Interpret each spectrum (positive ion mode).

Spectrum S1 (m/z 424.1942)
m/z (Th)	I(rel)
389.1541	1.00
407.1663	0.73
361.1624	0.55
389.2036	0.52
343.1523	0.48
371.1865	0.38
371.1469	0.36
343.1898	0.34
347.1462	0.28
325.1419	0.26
Ion C21H30NO8+, likely [M+NH4]+ of C21H26O8; structure open. Confidence 0.90. Retention 371 s.
Fragment ions: 325.1419 C20H21O4+ loss of CH9NO4; 343.1523 C20H23O5+ loss of CH7NO3; 347.1462 C19H23O6+ loss of C2H7NO2; 361.1624 C20H25O6+ loss of CH5NO2; 371.1469 C21H23O6+ loss of 2 H2O + NH3

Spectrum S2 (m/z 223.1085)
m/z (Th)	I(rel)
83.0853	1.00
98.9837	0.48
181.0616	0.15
Ion C9H20O4P+, likely [M+H]+ of C9H19O4P; structure open. Class: Organic phosphoric acids and derivatives. Confidence 0.84. Retention 373 s.
Fragment ions: 83.0853 C6H11+ loss of C3H9O4P; 98.9837 H4O4P+ loss of C9H16; 181.0616 C6H14O4P+ loss of C3H6
Candidates for C9H19O4P [M+H]+, with the chance of each: CC(C)OP1(=O)OC(C)(C)C(C)(C)O1 (0.49); none of these (0.51)

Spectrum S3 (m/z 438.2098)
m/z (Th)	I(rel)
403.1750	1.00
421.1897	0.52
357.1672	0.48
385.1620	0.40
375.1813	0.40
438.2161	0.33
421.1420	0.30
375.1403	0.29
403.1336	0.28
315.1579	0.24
Ion C22H32NO8+, likely [M+NH4]+ of C22H28O8; structure open. Retention 373 s.

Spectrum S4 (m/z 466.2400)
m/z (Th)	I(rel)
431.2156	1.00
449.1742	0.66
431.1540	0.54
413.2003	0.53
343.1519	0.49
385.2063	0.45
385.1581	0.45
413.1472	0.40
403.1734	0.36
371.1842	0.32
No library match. No confident formula. Retention 377 s.

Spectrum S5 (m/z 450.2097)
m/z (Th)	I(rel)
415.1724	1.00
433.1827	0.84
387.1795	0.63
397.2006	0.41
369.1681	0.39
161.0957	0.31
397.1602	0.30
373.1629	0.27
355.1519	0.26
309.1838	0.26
Best ion formula, uncertain: C23H32NO8+. Confidence 0.66. Retention 377 s.
Fragment ions: 161.0957 C11H13O+; 309.1838 C21H25O2+ loss of C2H7NO6; 355.1519 C21H23O5+ loss of C2H9NO3; 369.1681 C22H25O5+ loss of CH7NO3; 373.1629 C21H25O6+ loss of C2H7NO2; 387.1795 C22H27O6+ loss of CH5NO2; 415.1724 C23H27O7+ loss of H2O + NH3; 433.1827 C23H29O8+ loss of NH3
Candidates for C23H28O8 [M+NH4]+, with the chance of each: CC1(C)OC(=O)C=CC2(C)C1CC(=O)C1(C)C2CCC2(C)C(C(=O)O)OC(=O)C3OC321 (0.22); none of these (0.78)

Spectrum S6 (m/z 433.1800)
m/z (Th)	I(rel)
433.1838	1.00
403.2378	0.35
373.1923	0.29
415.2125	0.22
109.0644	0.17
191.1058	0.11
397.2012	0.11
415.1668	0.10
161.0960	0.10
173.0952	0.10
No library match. No confident formula. Fragments with one fitting formula: 109.0644 C7H9O+. Retention 395 s.

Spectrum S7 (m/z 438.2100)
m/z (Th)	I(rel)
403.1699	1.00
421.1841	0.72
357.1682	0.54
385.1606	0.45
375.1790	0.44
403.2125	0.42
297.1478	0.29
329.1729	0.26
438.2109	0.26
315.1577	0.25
Ion C22H32NO8+, likely [M+NH4]+ of C22H28O8; structure open. Confidence 0.94. Retention 399 s.
Fragment ions: 297.1478 C19H21O3+ loss of C3H11NO5; 315.1577 C19H23O4+ loss of C3H9NO4; 329.1729 C20H25O4+ loss of C2H7NO4; 357.1682 C21H25O5+ loss of CH7NO3; 375.1790 C21H27O6+ loss of CH5NO2; 421.1841 C22H29O8+ loss of NH3; 438.2109 C22H32NO8+ (precursor)

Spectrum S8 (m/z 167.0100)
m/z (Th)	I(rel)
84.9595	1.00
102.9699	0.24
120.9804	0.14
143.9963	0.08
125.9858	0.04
Probably not a sample metabolite as such: calcium adduct ion, CaC3H8N2O2Na+. Confidence 0.86. Retention 403 s.

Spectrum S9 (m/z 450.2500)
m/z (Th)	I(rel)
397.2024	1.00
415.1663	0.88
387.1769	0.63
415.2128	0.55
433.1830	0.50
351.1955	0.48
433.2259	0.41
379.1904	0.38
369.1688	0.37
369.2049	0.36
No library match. No confident formula. Neutral losses: H2O + NH3 to 415.2128. Retention 411 s.

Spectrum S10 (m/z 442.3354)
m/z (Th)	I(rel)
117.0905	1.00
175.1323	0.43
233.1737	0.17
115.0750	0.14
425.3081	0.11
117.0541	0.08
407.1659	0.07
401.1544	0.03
Likely PPG (7), CC(O)COC(C)COC(C)COC(C)COC(C)COC(C)COC(C)CO (C21H44O8, [M+NH4]+). Class: Organooxygen compounds. Confidence 0.73. Retention 421 s.
Fragment ions: 115.0750 C6H11O2+; 117.0541 C5H9O3+; 117.0905 C6H13O2+; 175.1323 C9H19O3+; 233.1737 C12H25O4+; 425.3081 C21H45O8+ loss of NH3
Candidates for C21H44O8 [M+NH4]+, with the chance of each: PPG (7), CC(O)COC(C)COC(C)COC(C)COC(C)COC(C)COC(C)CO (0.73); CC(O)COCC(C)OCC(C)OCC(C)OCC(C)OCC(C)OCC(C)O (0.04); none of these (0.23)

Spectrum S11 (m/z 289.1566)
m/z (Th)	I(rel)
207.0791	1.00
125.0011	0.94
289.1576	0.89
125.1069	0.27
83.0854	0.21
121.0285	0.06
Best ion formula, uncertain: C13H25N2O3S+. Confidence 0.67. Retention 426 s.
Fragment ions: 83.0854 C6H11+; 121.0285 C7H5O2+ loss of C6H20N2OS; 125.1069 C7H13N2+ loss of C6H12O3S; 207.0791 C7H15N2O3S+ loss of C6H10; 289.1576 C13H25N2O3S+ (precursor)
Candidates for C13H24N2O3S [M+H]+, with the chance of each: (cyclohexylamino)-cyclohexyliminomethanesulfonic acid, O=S(=O)(O)C(=NC1CCCCC1)NC1CCCCC1 (0.46); none of these (0.54)

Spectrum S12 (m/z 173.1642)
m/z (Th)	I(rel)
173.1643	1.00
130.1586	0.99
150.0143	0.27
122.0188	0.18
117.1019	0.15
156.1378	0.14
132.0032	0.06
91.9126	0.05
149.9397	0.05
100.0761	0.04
Tentatively 1,1-dibutylurea, CCCCN(CCCC)C(N)=O (C9H20N2O, [M+H]+). Class: Organic carbonic acids and derivatives. Confidence 0.53. Retention 430 s.
Fragment ions: 100.0761 C5H10NO+ loss of C4H11N; 117.1019 C5H13N2O+ loss of C4H8; 130.1586 C8H20N+ loss of HNCO; 156.1378 C9H18NO+ loss of NH3; 173.1643 C9H21N2O+ (precursor)
Candidates for C9H20N2O [M+H]+, with the chance of each: 1,1-dibutylurea, CCCCN(CCCC)C(N)=O (0.53); none of these (0.47)

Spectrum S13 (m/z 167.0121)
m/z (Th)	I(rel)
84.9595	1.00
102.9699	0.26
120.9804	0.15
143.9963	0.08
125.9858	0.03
Likely inorganic or metal-containing ion. Confidence 0.80. Retention 434 s.

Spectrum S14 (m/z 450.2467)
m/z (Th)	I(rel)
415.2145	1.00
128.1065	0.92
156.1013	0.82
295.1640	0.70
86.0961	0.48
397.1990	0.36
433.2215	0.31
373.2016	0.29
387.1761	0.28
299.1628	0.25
Best ion formula, uncertain: C24H36NO7+. Confidence 0.59. Retention 434 s.
Fragment ions: 156.1013 C8H14NO2+; 299.1628 C19H23O3+ loss of C5H13NO4; 397.1990 C24H29O5+ loss of 2 H2O + NH3; 433.2215 C24H33O7+ loss of NH3

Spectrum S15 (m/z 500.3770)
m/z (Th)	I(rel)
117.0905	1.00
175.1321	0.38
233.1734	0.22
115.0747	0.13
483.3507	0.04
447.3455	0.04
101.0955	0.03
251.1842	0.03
Likely PPG (8), CC(O)COC(C)COC(C)COC(C)COC(C)COC(C)COC(C)COC(C)CO (C24H50O9, [M+NH4]+). Class: Organooxygen compounds. Confidence 0.77. Retention 464 s.
Fragment ions: 115.0747 C6H11O2+; 117.0905 C6H13O2+; 175.1321 C9H19O3+; 233.1734 C12H25O4+; 483.3507 C24H51O9+ loss of NH3
Candidates for C24H50O9 [M+NH4]+, with the chance of each: PPG (8), CC(O)COC(C)COC(C)COC(C)COC(C)COC(C)COC(C)COC(C)CO (0.77); OCCCOCCCOCCCOCCCOCCCOCCCOCCCOCCCO (0.05); CC(O)COC(C)COC(C)COC(C)COCC(C)OCC(C)OCC(C)OCC(C)O (0.04); none of these (0.14)

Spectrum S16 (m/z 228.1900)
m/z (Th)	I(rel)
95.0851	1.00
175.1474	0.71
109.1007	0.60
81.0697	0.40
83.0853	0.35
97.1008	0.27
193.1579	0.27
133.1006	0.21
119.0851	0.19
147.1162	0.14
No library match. No confident formula. Retention 473 s.

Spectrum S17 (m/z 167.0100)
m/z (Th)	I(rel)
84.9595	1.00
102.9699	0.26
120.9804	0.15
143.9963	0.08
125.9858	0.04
Probably not a sample metabolite as such: calcium adduct ion, CaC3H8N2O2Na+. Confidence 0.86. Retention 475 s.

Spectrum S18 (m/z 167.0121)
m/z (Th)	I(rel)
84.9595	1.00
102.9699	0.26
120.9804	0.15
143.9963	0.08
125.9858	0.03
Likely inorganic or metal-containing ion. Confidence 0.80. Retention 482 s.

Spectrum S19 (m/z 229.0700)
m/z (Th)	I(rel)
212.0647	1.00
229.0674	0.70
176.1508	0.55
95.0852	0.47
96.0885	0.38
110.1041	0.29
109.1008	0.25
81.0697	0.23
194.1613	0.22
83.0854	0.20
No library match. No confident formula. Fragments with one fitting formula: 95.0852 C7H11+, 83.0854 C6H11+, 81.0697 C6H9+. Retention 484 s.

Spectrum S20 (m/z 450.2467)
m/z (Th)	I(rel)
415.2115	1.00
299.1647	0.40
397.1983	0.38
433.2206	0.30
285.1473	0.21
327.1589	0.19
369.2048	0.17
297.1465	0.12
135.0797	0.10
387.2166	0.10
The ion is C24H36NO7+. Confidence 0.97. Retention 485 s.
Fragment ions: 135.0797 C9H11O+; 285.1473 C18H21O3+ loss of C6H15NO4; 299.1647 C22H21N+•; 369.2048 C23H29O4+ loss of CH7NO3; 397.1983 C24H29O5+ loss of 2 H2O + NH3; 433.2206 C24H33O7+ loss of NH3

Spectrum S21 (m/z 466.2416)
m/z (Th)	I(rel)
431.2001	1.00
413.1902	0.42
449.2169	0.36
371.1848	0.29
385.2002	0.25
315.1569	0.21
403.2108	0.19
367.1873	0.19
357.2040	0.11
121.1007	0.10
Ion C24H36NO8+, likely [M+NH4]+ of C24H32O8; structure open. Retention 487 s.

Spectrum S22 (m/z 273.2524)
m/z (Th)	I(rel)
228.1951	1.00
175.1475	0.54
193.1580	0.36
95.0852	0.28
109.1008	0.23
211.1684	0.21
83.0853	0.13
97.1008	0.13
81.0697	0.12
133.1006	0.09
Best ion formula, uncertain: C15H33N2O2+. Another ion of the same compound would help confirm this. Confidence 0.89. Retention 493 s.
Fragment ions: 81.0697 C6H9+ loss of C9H24N2O2; 83.0853 C6H11+ loss of C9H22N2O2; 95.0852 C7H11+ loss of C8H22N2O2; 97.1008 C7H13+ loss of C8H20N2O2; 109.1008 C8H13+ loss of C7H20N2O2; 133.1006 C10H13+ loss of C5H20N2O2; 228.1951 C13H26NO2+ loss of C2H7N

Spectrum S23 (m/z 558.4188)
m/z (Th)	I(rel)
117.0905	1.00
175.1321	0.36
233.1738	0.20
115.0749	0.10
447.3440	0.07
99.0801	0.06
Tentatively PPG (9), CC(O)COC(C)COC(C)COC(C)COC(C)COC(C)COC(C)COC(C)COC(C)CO (C27H56O10, [M+NH4]+). Class: Organooxygen compounds. Confidence 0.67. Retention 503 s.
Fragment ions: 99.0801 C6H11O+; 115.0749 C6H11O2+; 117.0905 C6H13O2+; 175.1321 C9H19O3+; 233.1738 C12H25O4+
Candidates for C27H56O10 [M+NH4]+, with the chance of each: PPG (9), CC(O)COC(C)COC(C)COC(C)COC(C)COC(C)COC(C)COC(C)COC(C)CO (0.67); none of these (0.33)

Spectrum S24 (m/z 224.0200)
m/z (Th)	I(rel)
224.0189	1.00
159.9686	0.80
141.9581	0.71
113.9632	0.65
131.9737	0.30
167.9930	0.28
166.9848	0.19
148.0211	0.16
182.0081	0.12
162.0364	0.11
Ion C10H10NOS2+, likely [M+H]+ of C10H9NOS2; structure open. Some main peaks are unassigned, so the spectrum may be mixed. Retention 513 s.

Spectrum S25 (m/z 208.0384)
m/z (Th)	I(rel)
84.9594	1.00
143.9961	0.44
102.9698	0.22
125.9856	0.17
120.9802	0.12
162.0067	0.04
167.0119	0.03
Probably not a sample metabolite as such: calcium adduct ion, CaC7H10N3O2+. Confidence 0.80. Retention 520 s.

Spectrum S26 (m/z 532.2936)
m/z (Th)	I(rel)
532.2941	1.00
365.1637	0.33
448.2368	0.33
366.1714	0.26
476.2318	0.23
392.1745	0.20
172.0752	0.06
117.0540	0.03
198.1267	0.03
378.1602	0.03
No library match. Candidate ion formulas, none certain: C35H38N3O2+, score 0.35. Neutral losses: C4H8 to 476.2318. Fragments with one fitting formula: 117.0540 C5H9O3+. Retention 525 s.

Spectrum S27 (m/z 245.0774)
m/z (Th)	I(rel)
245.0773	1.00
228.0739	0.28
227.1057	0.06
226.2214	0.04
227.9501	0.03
Best ion formula, uncertain: C12H14NaO4+. Confidence 0.89. Retention 533 s.
Fragment ions: 228.0739 C12H13NaO3+•; 245.0773 C12H14NaO4+ (precursor)

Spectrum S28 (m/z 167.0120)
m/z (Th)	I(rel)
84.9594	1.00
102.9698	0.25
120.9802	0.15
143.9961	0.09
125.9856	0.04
Likely inorganic or metal-containing ion. Confidence 0.80. Retention 539 s.

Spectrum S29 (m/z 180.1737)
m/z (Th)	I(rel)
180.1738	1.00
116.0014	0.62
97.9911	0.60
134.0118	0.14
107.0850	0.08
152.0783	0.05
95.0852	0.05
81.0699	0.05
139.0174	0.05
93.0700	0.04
The ion is C12H22N+. This scan alone may not settle the call. Retention 545 s.

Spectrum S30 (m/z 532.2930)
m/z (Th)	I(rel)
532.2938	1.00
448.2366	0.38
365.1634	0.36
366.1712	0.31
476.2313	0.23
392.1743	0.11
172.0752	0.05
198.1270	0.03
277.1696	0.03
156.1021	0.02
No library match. Candidate ion formulas, none certain: C35H38N3O2+, score 0.52. The first would be C35H37N3O2 as [M+H]+. Under C35H38N3O2+: main product ions: 476.2313 C31H30N3O2+, 448.2366 C30H30N3O+, 392.1743 C26H22N3O+, 365.1634 C25H21N2O+, 277.1696 C19H21N2+, 198.1270 C14H16N+, 172.0752 C11H10NO+, 156.1021 C8H14NO2+. Neutral losses: C4H8 to 476.2313. Retention 551 s.

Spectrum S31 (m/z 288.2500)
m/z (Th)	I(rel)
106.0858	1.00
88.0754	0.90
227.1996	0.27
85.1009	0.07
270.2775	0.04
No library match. No confident formula. Fragments with one fitting formula: 88.0754 C4H10NO+, 85.1009 C6H13+. Retention 552 s.

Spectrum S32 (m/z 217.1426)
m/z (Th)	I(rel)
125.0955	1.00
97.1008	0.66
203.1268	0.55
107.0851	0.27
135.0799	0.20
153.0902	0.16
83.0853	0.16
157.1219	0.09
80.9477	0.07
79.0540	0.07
Likely Dimethyl azelate, COC(=O)CCCCCCCC(=O)OC (C11H20O4, [M+H]+). Class: Fatty Acyls. Confidence 0.71. Retention 553 s.
Fragment ions: 79.0540 C6H7+ loss of C5H14O4; 83.0853 C6H11+ loss of C5H10O4; 97.1008 C7H13+ loss of C4H8O4; 107.0851 C8H11+ loss of C3H10O4; 125.0955 C8H13O+ loss of C3H8O3; 135.0799 C9H11O+ loss of C2H10O3; 153.0902 C9H13O2+ loss of C2H8O2; 157.1219 C9H17O2+ (piece *CCCCCCCC(=O)OC); 203.1268 C10H19O4+ loss of CH2
Candidates for C11H20O4 [M+H]+, with the chance of each: Dimethyl azelate, COC(=O)CCCCCCCC(=O)OC (0.71); 10-Methoxy-10-oxodecanoic acid, COC(=O)CCCCCCCCC(=O)O (0.04); none of these (0.25)

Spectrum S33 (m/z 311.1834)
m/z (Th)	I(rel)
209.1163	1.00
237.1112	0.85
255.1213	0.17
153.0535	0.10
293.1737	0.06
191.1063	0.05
Ion C17H27O5+, likely [M+H]+ of C17H26O5; structure open. Confidence 0.83. Retention 554 s.
Fragment ions: 153.0535 C8H9O3+ loss of C9H18O2; 191.1063 C12H15O2+ loss of C5H12O3; 209.1163 C12H17O3+ loss of C5H10O2; 237.1112 C13H17O4+ loss of C4H10O; 255.1213 C13H19O5+ loss of C4H8; 293.1737 C17H25O4+ loss of H2O

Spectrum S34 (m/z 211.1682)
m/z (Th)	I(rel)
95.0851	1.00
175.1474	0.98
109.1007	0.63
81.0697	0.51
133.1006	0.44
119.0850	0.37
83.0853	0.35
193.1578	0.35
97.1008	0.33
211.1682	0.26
Likely the lipid FA 13:1;O (C13H24O3, [M+H-H2O]+). Confidence 0.72. Retention 559 s.
Fragment ions: 81.0697 C6H9+ loss of C7H14O2; 83.0853 C6H11+ loss of C7H12O2; 95.0851 C7H11+ loss of C6H12O2; 97.1008 C7H13+ loss of C6H10O2; 109.1007 C8H13+ loss of C5H10O2; 133.1006 C10H13+ loss of C3H10O2; 175.1474 C13H19+ loss of 2 H2O; 193.1578 C13H21O+ loss of H2O; 211.1682 C13H23O2+ (precursor)

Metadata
Source given for the study: environmental samples
MS platform: Q Exactive
Preparation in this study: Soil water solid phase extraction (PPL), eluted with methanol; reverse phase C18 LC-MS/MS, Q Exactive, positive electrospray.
Sample: material: soil dissolved organic matter; extract: solid phase extraction (PPL), methanol; method: C18 reverse phase, positive mode, Q Exactive; setting: Amazon rain-forest soil
Project: Soil DOM
